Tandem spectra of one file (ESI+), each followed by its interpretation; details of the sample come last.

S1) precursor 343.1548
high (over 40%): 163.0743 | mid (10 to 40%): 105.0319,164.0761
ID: [M+H]+ of C20H22O5; a weak lead is Di(propylene glycol) dibenzoate, CC(COCC(C)OC(=O)c1ccccc1)OC(=O)c1ccccc1 or something close to it. This scan alone may not settle the call. (p = 0.53). Observed at 9.7 min.
Fragment ions: 163.0743 C10H11O2+ | 105.0319 C7H5O+
Possible structures for C20H22O5 [M+H]+ (probability): Di(propylene glycol) dibenzoate, CC(COCC(C)OC(=O)c1ccccc1)OC(=O)c1ccccc1, p=0.31 | 2-(2-benzoyloxypropoxy)propyl benzoate, CC(COC(=O)c1ccccc1)OCC(C)OC(=O)c1ccccc1, p=0.18 | 3-(3-benzoyloxypropoxy)propyl benzoate, O=C(OCCCOCCCOC(=O)c1ccccc1)c1ccccc1, p=0.09 | 3-(2-benzoyloxypropoxy)propyl benzoate, CC(COCCCOC(=O)c1ccccc1)OC(=O)c1ccccc1, p=0.03 | none of these, p=0.39

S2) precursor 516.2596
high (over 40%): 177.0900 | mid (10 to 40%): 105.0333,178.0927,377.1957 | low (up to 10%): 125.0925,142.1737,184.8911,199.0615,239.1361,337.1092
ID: C28H38NO8+; most likely C28H34O8 as [M+NH4]+. No structure assigned. (p = 0.87). Observed at 9.8 min.
Fragment ions: 377.1957 C21H29O6+ | 177.0900 C11H13O2+ | 105.0333 C7H5O+

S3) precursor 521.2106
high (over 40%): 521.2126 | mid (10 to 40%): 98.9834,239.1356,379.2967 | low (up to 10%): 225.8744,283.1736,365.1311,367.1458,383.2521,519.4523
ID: Tentative composition C28H34NaO8+. This ion alone may not settle the call. Observed at 9.7 min.

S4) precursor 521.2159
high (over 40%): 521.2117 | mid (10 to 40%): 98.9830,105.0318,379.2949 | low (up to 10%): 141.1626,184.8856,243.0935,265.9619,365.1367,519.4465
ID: Tentative composition C28H34NaO8+. This ion alone may not settle the call. Observed at 9.6 min.

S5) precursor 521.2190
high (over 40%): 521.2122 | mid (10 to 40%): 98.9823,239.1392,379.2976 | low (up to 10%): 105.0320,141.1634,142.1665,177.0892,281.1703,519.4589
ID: C28H34NaO8+; most likely C28H34O8 as [M+Na]+. No structure assigned. This ion alone may not settle the call. (p = 0.75). Observed at 9.7 min.
Fragment ions: 521.2122 precursor | 141.1634 C10H21+

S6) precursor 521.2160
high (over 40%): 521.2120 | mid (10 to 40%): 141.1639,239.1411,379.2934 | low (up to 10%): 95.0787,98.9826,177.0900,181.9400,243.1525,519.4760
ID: The ion is C28H34NaO8+. This ion alone may not settle the call. Observed at 9.7 min.

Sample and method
Organism or sample type: Homo sapiens
Instrument: maXis
Sample metadata: material: skin swab
Dataset: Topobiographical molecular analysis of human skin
